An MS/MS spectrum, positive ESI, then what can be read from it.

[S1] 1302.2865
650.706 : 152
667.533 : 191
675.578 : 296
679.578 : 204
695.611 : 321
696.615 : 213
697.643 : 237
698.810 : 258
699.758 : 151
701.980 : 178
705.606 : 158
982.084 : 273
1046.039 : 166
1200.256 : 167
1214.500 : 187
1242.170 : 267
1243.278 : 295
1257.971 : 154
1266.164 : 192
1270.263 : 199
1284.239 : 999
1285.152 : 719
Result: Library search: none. No formula scored well. Losses from the precursor: CH4O to 1270.263. RT = 65.4 min

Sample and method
Organism or sample type: Homo sapiens
MS platform: LTQ Orbitrap Velos
Sample metadata: treatment: icMERS-CoV infection; method: lipidomics LC-MS/MS, HSST3 column, positive mode; time: 36 h; material: primary lung fibroblasts
Study: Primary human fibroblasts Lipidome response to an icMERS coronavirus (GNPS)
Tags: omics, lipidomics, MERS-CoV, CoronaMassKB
